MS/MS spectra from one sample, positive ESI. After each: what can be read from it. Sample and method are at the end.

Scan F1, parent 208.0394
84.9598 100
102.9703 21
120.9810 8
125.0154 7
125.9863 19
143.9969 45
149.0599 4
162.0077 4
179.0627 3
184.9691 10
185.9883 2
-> Likely calcium adduct ion: CaC7H10N3O2+. Confidence 0.80. Retention 144 s.

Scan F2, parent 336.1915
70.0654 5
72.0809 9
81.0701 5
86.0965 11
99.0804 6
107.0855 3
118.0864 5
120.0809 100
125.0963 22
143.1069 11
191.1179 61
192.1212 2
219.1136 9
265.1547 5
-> [M+H]+ of C17H25N3O4; a weak lead is Ala-Phe-Val, CC(N)C(=O)NC(Cc1ccccc1)C(=O)NC(C(=O)O)C(C)C or something close to it. Confidence 0.52. Retention 146 s.
Peak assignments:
  70.0654 = C4H8N+
  72.0809 = C4H10N+
  81.0701 = C6H9+
  86.0965 = C5H12N+
  99.0804 = C6H11O+
  118.0864 = C5H12NO2+
  120.0809 = C8H10N+
  125.0963 = C8H13O+
  143.1069 = C8H15O2+
  191.1179 = C11H15N2O+
  219.1136 = C12H15N2O2+
  265.1547 = C14H21N2O3+ (C3H5NO lost)

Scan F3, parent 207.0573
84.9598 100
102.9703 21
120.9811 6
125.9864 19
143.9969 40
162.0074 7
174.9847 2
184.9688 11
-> Likely calcium adduct ion: CaC6H16N2OCl+. Confidence 0.67. Retention 147 s.

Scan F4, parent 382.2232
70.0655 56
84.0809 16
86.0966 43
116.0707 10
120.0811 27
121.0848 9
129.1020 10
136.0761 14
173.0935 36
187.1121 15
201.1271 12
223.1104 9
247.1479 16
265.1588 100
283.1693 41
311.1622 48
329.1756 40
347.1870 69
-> Tentative composition C20H32NO6+. A better scan would help confirm this. Confidence 0.87. Retention 148 s.
Peak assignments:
  187.1121 = C13H15O+
  201.1271 = C14H17O+
  247.1479 = C19H19+
  265.1588 = C19H21O+
  283.1693 = C19H23O2+ (CH9NO4 lost)
  329.1756 = C20H25O4+ (2 H2O + NH3 lost)
  347.1870 = C20H27O5+ (H2O + NH3 lost)

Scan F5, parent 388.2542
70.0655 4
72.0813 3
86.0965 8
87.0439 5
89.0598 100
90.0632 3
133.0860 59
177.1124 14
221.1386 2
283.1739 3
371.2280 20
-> [M+NH4]+ of C16H34O9, probably Octaethylene glycol, OCCOCCOCCOCCOCCOCCOCCOCCO. Confidence 0.90. Retention 148 s.
Peak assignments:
  87.0439 = C4H7O2+
  89.0598 = C4H9O2+
  133.0860 = C6H13O3+
  177.1124 = C8H17O4+
  371.2280 = C16H35O9+ (NH3 lost)
Structure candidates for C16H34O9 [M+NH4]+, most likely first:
  Octaethylene glycol, OCCOCCOCCOCCOCCOCCOCCOCCO 0.90
  not listed 0.10

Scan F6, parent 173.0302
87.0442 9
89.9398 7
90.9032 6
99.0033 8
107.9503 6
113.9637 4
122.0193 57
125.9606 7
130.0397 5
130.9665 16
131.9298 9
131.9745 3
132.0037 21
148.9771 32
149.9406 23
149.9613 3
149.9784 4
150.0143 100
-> Likely inorganic or metal-containing ion. Confidence 0.80. Retention 149 s.

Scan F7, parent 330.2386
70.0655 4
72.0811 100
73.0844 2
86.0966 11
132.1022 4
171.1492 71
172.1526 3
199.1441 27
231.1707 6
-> Likely formula C16H31N3O4 ([M+H]+, ion C16H32N3O4+). Confidence 0.99. Retention 151 s.
Peak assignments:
  72.0811 = C4H10N+
  86.0966 = C5H12N+
  132.1022 = C6H14NO2+
  171.1492 = C9H19N2O+
  199.1441 = C10H19N2O2+
  231.1707 = C11H23N2O3+ (C5H9NO lost)
Structure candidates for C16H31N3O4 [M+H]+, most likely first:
  Val-Val-Leu, CC(C)CC(NC(=O)C(NC(=O)C(N)C(C)C)C(C)C)C(=O)O 0.29
  Val-Val-Ile, CCC(C)C(NC(=O)C(NC(=O)C(N)C(C)C)C(C)C)C(=O)O 0.18
  not listed 0.53

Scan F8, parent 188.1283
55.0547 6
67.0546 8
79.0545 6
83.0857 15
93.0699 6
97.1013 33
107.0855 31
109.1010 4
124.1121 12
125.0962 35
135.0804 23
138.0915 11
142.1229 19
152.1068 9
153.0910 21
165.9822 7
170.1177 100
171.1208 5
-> [M+H]+ of C9H17NO3; best candidate, uncertain: 9-amino-9-oxononanoic acid, NC(=O)CCCCCCCC(=O)O. Likely class: Fatty Acyls. Confidence 0.52. Retention 154 s.
Peak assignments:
  55.0547 = C4H7+
  67.0546 = C5H7+
  79.0545 = C6H7+
  83.0857 = C6H11+
  93.0699 = C7H9+ (C2H9NO3 lost)
  97.1013 = C7H13+ (C2H5NO3 lost)
  107.0855 = C8H11+ (CH7NO3 lost)
  109.1010 = C8H13+ (CH5NO3 lost)
  124.1121 = C8H14N+ (CH2O2 + H2O lost)
  125.0962 = C8H13O+ (CH5NO2 lost)
  135.0804 = C9H11O+ (2 H2O + NH3 lost)
  138.0915 = C8H12NO+ (CH6O2 lost)
  142.1229 = C8H16NO+ (CH2O2 lost)
  152.1068 = C9H14NO+ (2 H2O lost)
  153.0910 = C9H13O2+ (H2O + NH3 lost)
  170.1177 = C9H16NO2+ (H2O lost)
Structure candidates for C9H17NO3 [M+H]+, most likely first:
  9-amino-9-oxononanoic acid, NC(=O)CCCCCCCC(=O)O 0.52
  8-amino-7-oxononanoic acid, CC(N)C(=O)CCCCCC(=O)O 0.07
  8-amino-2-methyl-8-oxooctanoic acid, CC(CCCCCC(N)=O)C(=O)O 0.05
  not listed 0.36

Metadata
Sample origin: Mus musculus
MS platform: Q Exactive
Preparation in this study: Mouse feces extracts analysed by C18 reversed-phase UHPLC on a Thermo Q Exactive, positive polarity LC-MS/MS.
Material: feces
Medium: high-fat diet
Genotype: Fpr1 knockout
Data set: SEED - Fpr1
Repository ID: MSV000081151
